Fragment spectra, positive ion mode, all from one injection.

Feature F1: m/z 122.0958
122.0930: 11 | 120.0790: 21 | 107.0716: 24 "C7H9N+•" | 106.8979: 3 | 106.0642: 100 "C7H8N+ loss of CH4"
Interpretation: [M+H]+ of C8H11N; best candidate, uncertain: N,N-Dimethylaniline, CN(C)c1ccccc1. Likely class: Pyridines and derivatives. A better scan would help confirm this. Retention time: 687 s.
Chance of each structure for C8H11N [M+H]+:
- N,N-Dimethylaniline, CN(C)c1ccccc1 (0.54)
- 2,4,6-Trimethylpyridine, Cc1cc(C)nc(C)c1 (0.05)
- none of these (0.41)

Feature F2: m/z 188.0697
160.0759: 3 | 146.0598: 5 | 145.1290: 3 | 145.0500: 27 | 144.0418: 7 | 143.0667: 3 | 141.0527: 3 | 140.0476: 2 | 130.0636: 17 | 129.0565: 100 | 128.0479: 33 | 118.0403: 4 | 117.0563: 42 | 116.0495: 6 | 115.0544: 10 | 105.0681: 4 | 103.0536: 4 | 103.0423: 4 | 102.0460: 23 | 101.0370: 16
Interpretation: Precursor loses C2H4O2 to 128.0479. Small ions: 145.0500 C7H5N4+, 116.0495 C8H6N+. No confident formula. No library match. Retention time: 620 s.

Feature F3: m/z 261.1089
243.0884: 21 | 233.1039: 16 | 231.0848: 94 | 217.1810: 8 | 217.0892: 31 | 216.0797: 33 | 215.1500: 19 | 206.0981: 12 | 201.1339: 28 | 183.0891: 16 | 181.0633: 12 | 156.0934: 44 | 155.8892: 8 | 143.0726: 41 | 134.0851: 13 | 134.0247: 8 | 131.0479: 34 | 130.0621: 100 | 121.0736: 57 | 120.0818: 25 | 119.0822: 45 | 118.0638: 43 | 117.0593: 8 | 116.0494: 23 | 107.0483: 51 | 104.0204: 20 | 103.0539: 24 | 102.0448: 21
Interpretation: Small ions: 107.0483 C7H7O+, 103.0539 C8H7+. No confident formula. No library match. Retention time: 678 s.

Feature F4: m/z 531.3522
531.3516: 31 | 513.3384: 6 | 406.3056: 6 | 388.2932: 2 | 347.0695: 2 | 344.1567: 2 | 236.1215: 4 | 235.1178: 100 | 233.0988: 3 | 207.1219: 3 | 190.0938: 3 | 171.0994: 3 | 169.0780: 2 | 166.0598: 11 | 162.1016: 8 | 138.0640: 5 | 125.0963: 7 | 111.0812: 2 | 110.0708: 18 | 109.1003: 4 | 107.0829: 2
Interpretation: Small ions: 162.1016 C9H12N3+, 110.0708 C5H8N3+. No confident formula. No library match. Retention time: 668 s.

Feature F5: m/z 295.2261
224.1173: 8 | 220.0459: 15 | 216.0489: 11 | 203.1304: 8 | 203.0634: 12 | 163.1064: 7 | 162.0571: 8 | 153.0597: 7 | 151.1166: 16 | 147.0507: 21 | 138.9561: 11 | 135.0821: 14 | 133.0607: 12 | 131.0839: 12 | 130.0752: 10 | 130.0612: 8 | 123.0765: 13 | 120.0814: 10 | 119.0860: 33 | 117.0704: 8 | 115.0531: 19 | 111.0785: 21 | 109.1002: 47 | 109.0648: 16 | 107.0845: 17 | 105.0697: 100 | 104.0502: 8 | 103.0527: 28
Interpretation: Small ions: 109.0648 C7H9O+, 105.0697 C8H9+. No confident formula. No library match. Retention time: 648 s.

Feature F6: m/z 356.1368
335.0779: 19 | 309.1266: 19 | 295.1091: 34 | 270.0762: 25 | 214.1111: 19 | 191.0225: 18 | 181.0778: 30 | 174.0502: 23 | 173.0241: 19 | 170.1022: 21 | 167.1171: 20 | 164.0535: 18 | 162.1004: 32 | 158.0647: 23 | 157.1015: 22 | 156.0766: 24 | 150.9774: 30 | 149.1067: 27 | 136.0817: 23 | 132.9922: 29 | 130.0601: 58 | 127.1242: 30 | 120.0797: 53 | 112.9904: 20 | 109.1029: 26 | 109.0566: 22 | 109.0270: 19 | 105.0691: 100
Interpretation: Small ions: 167.1171 C9H15N2O+, 156.0766 C6H10N3O2+, 149.1067 C9H13N2+, 105.0691 C8H9+. No confident formula. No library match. Retention time: 582 s.

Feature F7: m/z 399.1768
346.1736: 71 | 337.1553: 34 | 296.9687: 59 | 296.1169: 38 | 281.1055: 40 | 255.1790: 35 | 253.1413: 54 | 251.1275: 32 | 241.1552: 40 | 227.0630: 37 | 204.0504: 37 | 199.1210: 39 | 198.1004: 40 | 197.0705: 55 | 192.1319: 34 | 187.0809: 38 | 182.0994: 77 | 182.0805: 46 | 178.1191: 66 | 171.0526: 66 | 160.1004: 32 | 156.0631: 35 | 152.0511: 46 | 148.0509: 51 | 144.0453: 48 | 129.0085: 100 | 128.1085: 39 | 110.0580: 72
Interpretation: Ion formula probably C21H28NaO6+. Another ion of the same compound would help confirm this. Much of the strong signal is not assigned to this ion. Retention time: 595 s.

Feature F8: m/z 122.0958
122.0959: 2 "C8H12N+ precursor" | 120.0790: 51 | 107.0726: 17 "C7H9N+•" | 106.0645: 100 "C7H8N+ loss of CH4"
Interpretation: [M+H]+ of C8H11N; a weak lead is N,N-Dimethylaniline, CN(C)c1ccccc1 or something close to it. Likely class: Pyridines and derivatives. Retention time: 602 s.
Chance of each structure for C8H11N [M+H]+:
- N,N-Dimethylaniline, CN(C)c1ccccc1 (0.34)
- 2,4,6-Trimethylpyridine, Cc1cc(C)nc(C)c1 (0.05)
- none of these (0.61)

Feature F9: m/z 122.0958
122.0952: 24 "C8H12N+ precursor" | 120.0790: 42 | 107.0730: 34 "C7H9N+•" | 106.0649: 100 "C7H8N+ loss of CH4" | 104.0513: 14
Interpretation: [M+H]+ of C8H11N; a weak lead is N,N-Dimethylaniline, CN(C)c1ccccc1 or something close to it. Likely class: Pyridines and derivatives. Retention time: 669 s.
Chance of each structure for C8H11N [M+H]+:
- N,N-Dimethylaniline, CN(C)c1ccccc1 (0.34)
- 2,4,6-Trimethylpyridine, Cc1cc(C)nc(C)c1 (0.05)
- none of these (0.61)

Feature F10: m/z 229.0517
229.0531: 37 "C13H10ClN2+ precursor" | 196.2506: 2 | 195.0824: 2 | 194.0827: 100 "C13H10N2+•" | 193.0740: 34 | 192.0670: 6 | 191.0527: 2 | 169.0732: 10 | 168.0763: 6 | 167.0716: 9 | 166.0656: 9 | 157.0750: 3 | 138.0078: 3 | 128.0598: 6 | 126.0094: 6 "C6H5ClN+" | 121.0649: 4 | 119.0835: 4 | 118.0620: 7 | 110.9995: 16 "C6H4Cl+" | 108.0421: 5 | 105.0690: 5 | 104.0446: 3
Interpretation: Ion C13H10ClN2+, likely [M+H]+ of C13H9ClN2; structure open. Retention time: 691 s.

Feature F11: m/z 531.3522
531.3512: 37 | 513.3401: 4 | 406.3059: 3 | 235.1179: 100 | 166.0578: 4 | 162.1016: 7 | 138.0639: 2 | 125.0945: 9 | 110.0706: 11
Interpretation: Ranked ion formulas (unconfirmed): C29H47N4O5+ (85% of fragment height). If right, neutral C29H46N4O5, [M+H]+. Under C29H47N4O5+: fragment formulas: 513.3401 C29H45N4O4+, 235.1179 C11H15N4O2+, 162.1016 C9H12N3+, 110.0706 C5H8N3+. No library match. Retention time: 663 s.

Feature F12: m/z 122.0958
122.0955: 14 "C8H12N+ precursor" | 120.0824: 8 | 107.0724: 32 "C7H9N+•" | 106.0643: 100 "C7H8N+ loss of CH4" | 105.0566: 3 | 103.0517: 7
Interpretation: [M+H]+ of C8H11N; a weak lead is N,N-Dimethylaniline, CN(C)c1ccccc1 or something close to it. Likely class: Pyridines and derivatives. Retention time: 683 s.
Chance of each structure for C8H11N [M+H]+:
- N,N-Dimethylaniline, CN(C)c1ccccc1 (0.34)
- 2,4,6-Trimethylpyridine, Cc1cc(C)nc(C)c1 (0.05)
- none of these (0.61)

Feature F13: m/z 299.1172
271.1188: 4 | 270.1114: 7 | 269.1056: 17 "C19H13N2+ loss of CH2O" | 256.0991: 5 | 255.0955: 4 | 254.0954: 7 "C19H12N+ loss of CH3NO" | 182.0594: 3 | 154.0640: 32 "C11H8N+" | 143.0715: 37 "C10H9N+•" | 142.0641: 3 | 130.0641: 100 "C9H8N+" | 128.0490: 4 "C9H6N+" | 127.0530: 5 "C10H7+"
Interpretation: Ion formula probably C20H15N2O+. Retention time: 602 s.

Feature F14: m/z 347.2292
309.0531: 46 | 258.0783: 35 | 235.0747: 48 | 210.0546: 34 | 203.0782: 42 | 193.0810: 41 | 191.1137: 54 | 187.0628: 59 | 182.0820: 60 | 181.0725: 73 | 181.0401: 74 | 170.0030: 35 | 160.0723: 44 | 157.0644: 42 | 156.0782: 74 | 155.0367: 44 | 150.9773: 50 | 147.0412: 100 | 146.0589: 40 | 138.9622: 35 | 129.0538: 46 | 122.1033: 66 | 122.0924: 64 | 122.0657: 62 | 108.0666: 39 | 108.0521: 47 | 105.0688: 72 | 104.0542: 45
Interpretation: Small ions: 129.0538 C6H9O3+. No confident formula. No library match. Retention time: 600 s.

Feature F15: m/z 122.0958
120.0796: 46 | 108.0776: 17 | 107.0707: 27 | 106.0648: 100 "C7H8N+ loss of CH4"
Interpretation: [M+H]+ of C8H11N; a weak lead is N,N-Dimethylaniline, CN(C)c1ccccc1 or something close to it. Likely class: Pyridines and derivatives. Retention time: 633 s.
Chance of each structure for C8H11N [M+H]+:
- N,N-Dimethylaniline, CN(C)c1ccccc1 (0.34)
- 2,4,6-Trimethylpyridine, Cc1cc(C)nc(C)c1 (0.05)
- none of these (0.61)

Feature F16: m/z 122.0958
120.0814: 35 | 107.0724: 15 "C7H9N+•" | 106.0639: 100 "C7H8N+ loss of CH4" | 104.0498: 8
Interpretation: Ion formula probably C8H12N+. This spectrum alone may not be enough to confirm it. Retention time: 616 s.
Chance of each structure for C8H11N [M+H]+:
- 2,4,6-Trimethylpyridine, Cc1cc(C)nc(C)c1 (0.17)
- 2,4,5-trimethylpyridine, Cc1cc(C)c(C)cn1 (0.03)
- none of these (0.80)

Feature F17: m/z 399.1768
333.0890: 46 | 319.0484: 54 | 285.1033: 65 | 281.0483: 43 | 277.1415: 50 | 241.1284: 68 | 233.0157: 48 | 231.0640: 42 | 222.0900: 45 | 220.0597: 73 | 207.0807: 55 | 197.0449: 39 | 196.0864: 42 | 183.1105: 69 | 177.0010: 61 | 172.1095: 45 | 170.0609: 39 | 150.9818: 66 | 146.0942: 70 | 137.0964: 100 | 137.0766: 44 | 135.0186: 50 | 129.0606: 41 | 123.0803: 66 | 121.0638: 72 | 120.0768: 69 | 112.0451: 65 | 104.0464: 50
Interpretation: Ion formula probably C21H28NaO6+. Much of the strong signal is not assigned to this ion. Retention time: 586 s.

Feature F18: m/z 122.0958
120.0798: 73 | 107.0734: 51 "C7H9N+•" | 106.0651: 100 "C7H8N+ loss of CH4" | 105.0541: 9
Interpretation: [M+H]+ of C8H11N; a weak lead is N,N-Dimethylaniline, CN(C)c1ccccc1 or something close to it. Likely class: Pyridines and derivatives. Retention time: 606 s.
Chance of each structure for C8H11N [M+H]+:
- N,N-Dimethylaniline, CN(C)c1ccccc1 (0.34)
- 2,4,6-Trimethylpyridine, Cc1cc(C)nc(C)c1 (0.05)
- none of these (0.61)

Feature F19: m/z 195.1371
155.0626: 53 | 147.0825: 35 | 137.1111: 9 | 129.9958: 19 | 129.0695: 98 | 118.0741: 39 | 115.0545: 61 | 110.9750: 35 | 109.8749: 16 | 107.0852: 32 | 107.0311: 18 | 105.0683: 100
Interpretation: Ion C12H19O2+, likely [M+H]+ of C12H18O2; structure open. Much of the strong signal is not assigned to this ion. Retention time: 649 s.

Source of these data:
Species named by the depositors: Environmental
MS platform: Agilent 6545 LC/Q-TOF
Sample: medium: GAM medium; treatment: Clofazimine
Data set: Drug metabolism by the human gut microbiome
